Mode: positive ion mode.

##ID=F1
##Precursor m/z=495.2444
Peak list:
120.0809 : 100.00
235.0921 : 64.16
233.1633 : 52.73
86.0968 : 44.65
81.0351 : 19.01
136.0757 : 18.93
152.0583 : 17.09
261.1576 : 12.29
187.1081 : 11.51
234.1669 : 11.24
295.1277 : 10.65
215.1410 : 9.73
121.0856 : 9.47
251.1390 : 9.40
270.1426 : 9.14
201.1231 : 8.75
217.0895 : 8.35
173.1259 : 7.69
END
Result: Best ion formula, uncertain: C23H35N4O8+. Observed at 2.4 min.

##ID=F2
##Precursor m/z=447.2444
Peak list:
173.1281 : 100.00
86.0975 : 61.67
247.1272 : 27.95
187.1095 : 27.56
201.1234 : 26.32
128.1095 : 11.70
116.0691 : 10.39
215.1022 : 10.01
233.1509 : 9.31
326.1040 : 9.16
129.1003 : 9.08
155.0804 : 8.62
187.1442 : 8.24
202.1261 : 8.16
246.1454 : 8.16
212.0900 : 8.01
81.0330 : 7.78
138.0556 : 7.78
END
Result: C19H35N4O8+; most likely C19H34N4O8 as [M+H]+. No structure assigned. A better scan would help confirm this. Observed at 2.3 min.

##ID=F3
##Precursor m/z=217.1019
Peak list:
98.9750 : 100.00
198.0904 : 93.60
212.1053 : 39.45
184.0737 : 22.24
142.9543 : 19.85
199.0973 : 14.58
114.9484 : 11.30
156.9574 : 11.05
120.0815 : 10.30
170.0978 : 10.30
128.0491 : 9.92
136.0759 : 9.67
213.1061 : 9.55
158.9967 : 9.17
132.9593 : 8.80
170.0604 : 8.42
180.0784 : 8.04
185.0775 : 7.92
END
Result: Unassigned. Observed at 2.2 min.

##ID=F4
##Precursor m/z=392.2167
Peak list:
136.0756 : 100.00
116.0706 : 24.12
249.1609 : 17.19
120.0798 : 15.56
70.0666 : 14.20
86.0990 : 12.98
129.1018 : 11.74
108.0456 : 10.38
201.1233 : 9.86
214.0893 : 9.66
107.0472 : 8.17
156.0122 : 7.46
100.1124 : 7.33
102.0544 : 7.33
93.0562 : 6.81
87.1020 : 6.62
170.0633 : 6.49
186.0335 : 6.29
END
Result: Fragment formulas: 249.1609 C14H21N2O2+, 136.0756 C8H10NO+, 116.0706 C5H10NO2+. C20H30N3O5+; most likely C20H29N3O5 as [M+H]+. No structure assigned. Likely class: Carboxylic acids and derivatives. Observed at 2.3 min.
Chance of each structure for C20H29N3O5 [M+H]+: Tyr-Ile-Pro, CCC(C)C(NC(=O)C(N)Cc1ccc(O)cc1)C(=O)N1CCCC1C(=O)O 0.23 | Leu-Tyr-Pro, CC(C)CC(N)C(=O)NC(Cc1ccc(O)cc1)C(=O)N1CCCC1C(=O)O 0.13 | Tyr-Leu-Pro, CC(C)CC(NC(=O)C(N)Cc1ccc(O)cc1)C(=O)N1CCCC1C(=O)O 0.12 | Ile-Tyr-Pro, CCC(C)C(N)C(=O)NC(Cc1ccc(O)cc1)C(=O)N1CCCC1C(=O)O 0.12 | other 0.40

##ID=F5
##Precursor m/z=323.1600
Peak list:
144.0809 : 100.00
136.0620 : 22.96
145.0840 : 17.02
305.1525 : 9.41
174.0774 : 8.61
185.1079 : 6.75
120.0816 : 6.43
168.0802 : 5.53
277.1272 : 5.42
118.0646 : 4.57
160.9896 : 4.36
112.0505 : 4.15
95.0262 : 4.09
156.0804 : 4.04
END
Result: Low-mass fragments fit 144.0809 C10H10N+, 120.0816 C8H10N+. Observed at 1.6 min.

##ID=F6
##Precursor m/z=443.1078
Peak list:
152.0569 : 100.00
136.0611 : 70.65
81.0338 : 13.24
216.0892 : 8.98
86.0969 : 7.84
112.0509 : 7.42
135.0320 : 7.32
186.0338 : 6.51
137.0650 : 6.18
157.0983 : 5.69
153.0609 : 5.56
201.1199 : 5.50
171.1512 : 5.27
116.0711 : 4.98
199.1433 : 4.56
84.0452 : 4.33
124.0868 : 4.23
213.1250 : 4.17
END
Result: Low-mass fragments fit 86.0969 C5H12N+, 81.0338 C5H5O+. Observed at 2.0 min.

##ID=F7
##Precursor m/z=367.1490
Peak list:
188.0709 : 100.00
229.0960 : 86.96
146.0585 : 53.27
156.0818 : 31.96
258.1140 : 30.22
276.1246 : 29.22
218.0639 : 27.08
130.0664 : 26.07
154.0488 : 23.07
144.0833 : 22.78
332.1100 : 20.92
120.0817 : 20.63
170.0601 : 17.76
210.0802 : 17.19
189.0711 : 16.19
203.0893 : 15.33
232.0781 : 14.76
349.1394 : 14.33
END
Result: Tentatively 1-beta-D-Glucopyranosyl-L-tryptophan, NC(Cc1cn(C2OC(CO)C(O)C(O)C2O)c2ccccc12)C(=O)O or a related isomer (C17H22N2O7, [M+H]+). Observed at 1.1 min.

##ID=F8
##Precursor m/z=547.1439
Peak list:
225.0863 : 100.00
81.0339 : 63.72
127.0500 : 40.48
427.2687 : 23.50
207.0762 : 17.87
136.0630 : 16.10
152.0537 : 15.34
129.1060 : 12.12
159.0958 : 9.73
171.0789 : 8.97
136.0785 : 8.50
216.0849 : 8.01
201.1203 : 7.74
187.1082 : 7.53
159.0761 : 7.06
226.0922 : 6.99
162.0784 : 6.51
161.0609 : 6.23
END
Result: Main product ions: 225.0863 C10H13N2O4+, 207.0762 C10H11N2O3+, 187.1082 C8H15N2O3+, 159.0761 C6H11N2O3+, 127.0500 C5H7N2O2+, 81.0339 C5H5O+. C20H28N4O12P+; most likely C20H27N4O12P as [M+H]+. No structure assigned. Likely class: Pyrimidine nucleotides. Observed at 2.1 min.
Chance of each structure for C20H27N4O12P [M+H]+: Cc1cn(C2CC(O)C(COP(=O)(O)OC3CC(n4cc(C)c(=O)[nH]c4=O)OC3CO)O2)c(=O)[nH]c1=O 0.45 | Cc1cn(C2CC(OP(=O)(O)OC3CC(n4cc(C)c(=O)[nH]c4=O)OC3CO)C(CO)O2)c(=O)[nH]c1=O 0.17 | other 0.38

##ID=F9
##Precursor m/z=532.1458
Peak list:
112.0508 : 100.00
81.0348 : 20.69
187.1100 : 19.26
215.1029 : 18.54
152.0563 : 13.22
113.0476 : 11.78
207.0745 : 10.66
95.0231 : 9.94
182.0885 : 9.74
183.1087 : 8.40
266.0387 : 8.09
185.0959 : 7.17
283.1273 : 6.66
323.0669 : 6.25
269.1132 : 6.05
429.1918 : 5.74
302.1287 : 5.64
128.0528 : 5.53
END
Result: Best ion formula, uncertain: C19H27N5O11P+. A better scan would help confirm this. Observed at 1.1 min.
Chance of each structure for C19H26N5O11P [M+H]+: Cc1cn(C2CC(O)C(COP(=O)(O)OC3CC(n4ccc(N)nc4=O)OC3CO)O2)c(=O)[nH]c1=O 0.17 | Cc1cn(C2CC(OP(=O)(O)OCC3OC(n4ccc(N)nc4=O)CC3O)C(CO)O2)c(=O)[nH]c1=O 0.16 | other 0.67

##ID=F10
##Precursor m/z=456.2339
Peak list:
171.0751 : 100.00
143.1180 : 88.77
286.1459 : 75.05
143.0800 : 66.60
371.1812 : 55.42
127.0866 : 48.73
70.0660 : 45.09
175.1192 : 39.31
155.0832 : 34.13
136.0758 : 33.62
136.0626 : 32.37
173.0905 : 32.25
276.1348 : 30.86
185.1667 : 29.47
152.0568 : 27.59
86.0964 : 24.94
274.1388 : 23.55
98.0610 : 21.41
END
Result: Low-mass fragments fit 143.1180 C7H15N2O+, 136.0758 C8H10NO+, 127.0866 C6H11N2O+, 86.0964 C5H12N+, 70.0660 C4H8N+. Commonly read as 136.0758 (tyrosine immonium), 86.0964 (leucine or isoleucine immonium), 70.0660 (proline immonium), though other structures fit. Observed at 2.1 min.

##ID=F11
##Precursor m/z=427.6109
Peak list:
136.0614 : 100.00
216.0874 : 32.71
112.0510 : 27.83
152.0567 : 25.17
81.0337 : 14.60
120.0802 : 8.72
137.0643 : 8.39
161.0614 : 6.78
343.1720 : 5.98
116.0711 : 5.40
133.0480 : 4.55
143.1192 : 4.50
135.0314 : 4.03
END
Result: Low-mass fragments fit 120.0802 C8H10N+, 116.0711 C5H10NO2+, 81.0337 C5H5O+. Observed at 2.0 min.

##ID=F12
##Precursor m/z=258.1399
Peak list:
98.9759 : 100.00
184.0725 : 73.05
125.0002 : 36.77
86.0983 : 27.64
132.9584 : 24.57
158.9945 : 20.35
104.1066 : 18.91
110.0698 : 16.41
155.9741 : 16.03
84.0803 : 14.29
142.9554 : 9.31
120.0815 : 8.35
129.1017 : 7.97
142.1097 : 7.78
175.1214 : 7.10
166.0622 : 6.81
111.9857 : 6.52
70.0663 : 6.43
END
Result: No confident match or formula. Observed at 2.2 min.

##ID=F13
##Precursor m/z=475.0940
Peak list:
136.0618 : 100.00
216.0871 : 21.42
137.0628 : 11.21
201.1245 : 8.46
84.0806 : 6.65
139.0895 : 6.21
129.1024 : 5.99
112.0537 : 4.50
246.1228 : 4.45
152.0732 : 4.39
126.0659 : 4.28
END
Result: Low-mass fragments fit 129.1024 C6H13N2O+, 84.0806 C5H10N+. Observed at 1.8 min.

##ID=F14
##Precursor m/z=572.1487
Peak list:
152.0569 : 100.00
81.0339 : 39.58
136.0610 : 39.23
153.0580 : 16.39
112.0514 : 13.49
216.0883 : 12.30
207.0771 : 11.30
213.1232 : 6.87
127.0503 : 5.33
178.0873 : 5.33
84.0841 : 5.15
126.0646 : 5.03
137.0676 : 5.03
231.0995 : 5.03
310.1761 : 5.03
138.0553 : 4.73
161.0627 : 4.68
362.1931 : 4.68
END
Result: Peaks explained: 152.0569 C5H6N5O+, 127.0503 C5H7N2O2+, 81.0339 C5H5O+. Best ion formula, uncertain: C20H27N7O11P+. Observed at 2.0 min.
Chance of each structure for C20H26N7O11P [M+H]+: Cc1cn(C2CC(OP(=O)(O)OCC3OC(n4cnc5c(=O)[nH]c(N)nc54)CC3O)C(CO)O2)c(=O)[nH]c1=O 0.15 | Cc1cn(C2CC(CO)C(OP(=O)(O)OCC3OC(n4cnc5c(=O)[nH]c(N)nc54)CC3O)O2)c(=O)[nH]c1=O 0.11 | COC1C(OP(=O)(O)OCC2OC(n3cnc4c(N)ncnc43)CC2O)C(CO)OC1n1ccc(=O)[nH]c1=O 0.08 | Cc1cn(C2CC(O)C(COP(=O)(O)OC3CC(n4cnc5c(=O)[nH]c(N)nc54)OC3CO)O2)c(=O)[nH]c1=O 0.06 | other 0.60

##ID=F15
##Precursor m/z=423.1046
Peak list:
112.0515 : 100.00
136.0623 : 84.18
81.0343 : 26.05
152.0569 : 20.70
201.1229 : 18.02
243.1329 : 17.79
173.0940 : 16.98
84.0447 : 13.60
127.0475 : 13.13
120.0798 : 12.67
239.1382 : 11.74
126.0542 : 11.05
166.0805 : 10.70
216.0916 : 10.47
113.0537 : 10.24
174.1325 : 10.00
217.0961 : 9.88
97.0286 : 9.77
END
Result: Low-mass fragments fit 97.0286 C5H5O2+, 84.0447 C4H6NO+, 81.0343 C5H5O+. Observed at 2.1 min.

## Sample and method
MS platform: impact
Run details: setting: static 24-well plate, 37 C; medium: Soothill artificial sputum medium; time: 72 h; run type: medium control
Title: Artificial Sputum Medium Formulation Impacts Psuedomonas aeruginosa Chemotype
Tags: artificial sputum medium, ASM, Biofilm
